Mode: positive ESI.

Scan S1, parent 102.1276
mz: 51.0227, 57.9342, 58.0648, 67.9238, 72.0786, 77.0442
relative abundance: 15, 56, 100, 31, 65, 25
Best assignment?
C6H16N+; most likely C6H15N as [M+H]+. No structure assigned. Some main peaks are unassigned, so the spectrum may be mixed. Observed at 40 s.

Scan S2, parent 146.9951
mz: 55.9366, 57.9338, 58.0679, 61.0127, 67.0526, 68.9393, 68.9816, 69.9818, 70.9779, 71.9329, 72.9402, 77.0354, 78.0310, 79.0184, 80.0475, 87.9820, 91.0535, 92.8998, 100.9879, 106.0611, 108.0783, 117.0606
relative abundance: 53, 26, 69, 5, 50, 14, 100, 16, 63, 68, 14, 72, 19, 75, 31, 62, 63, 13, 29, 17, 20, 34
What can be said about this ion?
Reads as inorganic or metal-containing ion. A better scan would help confirm this. Observed at 43 s.

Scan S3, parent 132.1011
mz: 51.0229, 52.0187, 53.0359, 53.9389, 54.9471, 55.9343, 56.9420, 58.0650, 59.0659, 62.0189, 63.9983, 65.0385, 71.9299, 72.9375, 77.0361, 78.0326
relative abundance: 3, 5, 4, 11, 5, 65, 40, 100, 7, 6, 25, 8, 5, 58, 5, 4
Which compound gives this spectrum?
C6H14NO2+; most likely C6H13NO2 as [M+H]+. No structure assigned. Some main peaks are unassigned, so the spectrum may be mixed. Observed at 44 s.

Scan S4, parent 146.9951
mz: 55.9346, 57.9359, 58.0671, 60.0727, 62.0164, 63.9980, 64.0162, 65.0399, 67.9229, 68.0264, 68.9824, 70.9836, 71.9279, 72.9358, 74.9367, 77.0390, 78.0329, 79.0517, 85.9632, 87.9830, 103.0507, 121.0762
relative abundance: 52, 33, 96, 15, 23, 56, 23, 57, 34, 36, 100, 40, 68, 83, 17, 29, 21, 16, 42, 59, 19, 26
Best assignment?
Reads as inorganic or metal-containing ion. A better scan would help confirm this. Observed at 45 s.

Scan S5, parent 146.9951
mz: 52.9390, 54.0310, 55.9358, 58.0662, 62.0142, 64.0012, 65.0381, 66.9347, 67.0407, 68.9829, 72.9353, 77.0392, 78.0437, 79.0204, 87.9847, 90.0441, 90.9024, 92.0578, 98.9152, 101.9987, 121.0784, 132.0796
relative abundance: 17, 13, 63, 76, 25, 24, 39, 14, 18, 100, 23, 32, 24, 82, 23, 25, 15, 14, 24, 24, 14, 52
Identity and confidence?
Reads as inorganic or metal-containing ion. A better scan would help confirm this. Observed at 46 s.

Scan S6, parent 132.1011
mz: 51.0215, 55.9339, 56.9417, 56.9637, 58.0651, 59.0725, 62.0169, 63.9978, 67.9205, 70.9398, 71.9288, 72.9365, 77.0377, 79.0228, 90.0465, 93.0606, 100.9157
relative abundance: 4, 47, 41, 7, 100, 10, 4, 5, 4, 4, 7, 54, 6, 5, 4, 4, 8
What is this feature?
C6H14NO2+; most likely C6H13NO2 as [M+H]+. No structure assigned. Some main peaks are unassigned, so the spectrum may be mixed. Observed at 47 s.

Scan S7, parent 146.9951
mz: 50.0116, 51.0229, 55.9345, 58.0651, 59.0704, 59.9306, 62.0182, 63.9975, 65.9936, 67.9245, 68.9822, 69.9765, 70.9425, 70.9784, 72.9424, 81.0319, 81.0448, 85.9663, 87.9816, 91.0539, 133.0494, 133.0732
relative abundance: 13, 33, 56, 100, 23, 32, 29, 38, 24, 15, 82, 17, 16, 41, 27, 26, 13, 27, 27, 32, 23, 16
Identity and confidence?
Reads as inorganic or metal-containing ion. A better scan would help confirm this. Observed at 48 s.

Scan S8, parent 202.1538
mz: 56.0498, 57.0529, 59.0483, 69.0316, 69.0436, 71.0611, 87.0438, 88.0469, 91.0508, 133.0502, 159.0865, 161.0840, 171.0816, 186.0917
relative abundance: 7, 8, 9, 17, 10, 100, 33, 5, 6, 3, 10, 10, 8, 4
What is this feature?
Low-mass fragments fit 87.0438 C4H7O2+, 71.0611 C3H7N2+, 69.0436 C3H5N2+, 59.0483 C3H7O+, 56.0498 C3H6N+. Formula candidates: C9H20N3O2+ (61% of fragment height). Observed at 49 s.

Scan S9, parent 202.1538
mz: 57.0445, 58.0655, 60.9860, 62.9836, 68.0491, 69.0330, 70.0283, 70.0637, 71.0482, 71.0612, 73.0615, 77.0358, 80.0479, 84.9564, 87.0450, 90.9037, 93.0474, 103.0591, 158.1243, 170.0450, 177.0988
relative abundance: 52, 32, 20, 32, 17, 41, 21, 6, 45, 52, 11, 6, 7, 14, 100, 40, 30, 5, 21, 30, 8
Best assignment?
Low-mass fragments fit 70.0637 C4H8N+, 70.0283 C3H4NO+, 58.0655 C3H8N+, 57.0445 C2H5N2+. Formula candidates: C9H20N3O2+ (59% of fragment height). Observed at 50 s.

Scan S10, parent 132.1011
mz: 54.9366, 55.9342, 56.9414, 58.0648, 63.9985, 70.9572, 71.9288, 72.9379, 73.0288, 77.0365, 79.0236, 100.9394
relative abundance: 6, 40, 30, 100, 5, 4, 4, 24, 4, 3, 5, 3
label: -, -, -, C3H8N+ loss of C3H6O2, -, -, -, -, -, -, -, -
Best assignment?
C6H14NO2+; most likely C6H13NO2 as [M+H]+. No structure assigned. Likely class: Carboxylic acids and derivatives. Observed at 51 s.

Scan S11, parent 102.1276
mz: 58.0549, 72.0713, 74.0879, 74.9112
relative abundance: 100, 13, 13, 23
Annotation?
Ion formula C6H16N+; adduct and structure open. Some main peaks are unassigned, so the spectrum may be mixed. Observed at 56 s.

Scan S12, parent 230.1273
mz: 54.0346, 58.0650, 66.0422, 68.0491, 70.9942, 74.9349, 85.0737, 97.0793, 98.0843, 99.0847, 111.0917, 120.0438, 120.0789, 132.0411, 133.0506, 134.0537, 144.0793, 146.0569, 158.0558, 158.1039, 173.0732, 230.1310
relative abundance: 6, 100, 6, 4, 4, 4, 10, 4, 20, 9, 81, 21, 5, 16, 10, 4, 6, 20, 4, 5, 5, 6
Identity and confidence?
Formula candidates: C13H16N3O+ (55% of fragment height). The first would be C13H15N3O as [M+H]+. If C13H16N3O+: main product ions: 144.0793 C10H10N+, 120.0438 C7H6NO+, 111.0917 C6H11N2+, 68.0491 C4H6N+, 58.0650 C3H8N+, 54.0346 C3H4N+. Observed at 58 s.

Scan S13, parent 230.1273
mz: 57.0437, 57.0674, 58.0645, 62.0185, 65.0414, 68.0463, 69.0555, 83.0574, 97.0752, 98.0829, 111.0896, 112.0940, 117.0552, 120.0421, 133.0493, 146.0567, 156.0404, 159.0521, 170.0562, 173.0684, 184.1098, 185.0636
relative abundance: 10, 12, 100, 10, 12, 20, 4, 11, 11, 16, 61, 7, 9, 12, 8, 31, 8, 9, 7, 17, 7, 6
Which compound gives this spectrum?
Low-mass fragments fit 58.0645 C3H8N+, 57.0437 C2H5N2+. Observed at 59 s.

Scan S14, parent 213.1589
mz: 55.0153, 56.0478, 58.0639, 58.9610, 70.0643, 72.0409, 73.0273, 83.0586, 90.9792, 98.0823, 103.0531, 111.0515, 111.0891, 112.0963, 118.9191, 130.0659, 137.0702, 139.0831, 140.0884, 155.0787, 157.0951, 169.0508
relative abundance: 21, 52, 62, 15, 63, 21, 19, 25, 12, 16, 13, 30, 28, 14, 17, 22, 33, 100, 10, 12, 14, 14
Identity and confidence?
Tentative composition C11H21N2O2+. Some main peaks are unassigned, so the spectrum may be mixed. Observed at 60 s.

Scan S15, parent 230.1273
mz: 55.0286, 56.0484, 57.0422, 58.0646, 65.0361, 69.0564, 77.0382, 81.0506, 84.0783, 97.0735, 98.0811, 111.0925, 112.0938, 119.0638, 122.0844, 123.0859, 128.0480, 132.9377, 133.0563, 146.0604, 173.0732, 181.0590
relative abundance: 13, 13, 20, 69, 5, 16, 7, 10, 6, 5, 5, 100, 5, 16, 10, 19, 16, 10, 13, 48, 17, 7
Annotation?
Formula candidates: C13H16N3O+ (56% of fragment height). The first would be C13H15N3O as [M+H]+. If C13H16N3O+: peaks explained: 146.0604 C9H8NO+, 128.0480 C9H6N+, 111.0925 C6H11N2+, 77.0382 C6H5+, 58.0646 C3H8N+, 56.0484 C3H6N+, 55.0286 C2H3N2+. Observed at 60 s.

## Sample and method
Source given for the study: Marine sponges, algae and tunicates
Study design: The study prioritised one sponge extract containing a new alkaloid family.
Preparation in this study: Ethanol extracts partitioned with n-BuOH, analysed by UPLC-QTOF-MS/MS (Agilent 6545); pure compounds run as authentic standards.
Sample: method: UPLC-QTOF MS/MS, Agilent 6545; material: marine sponge n-BuOH extract; extract: n-BuOH partition of EtOH extract
Study: Marine Specimens Lab
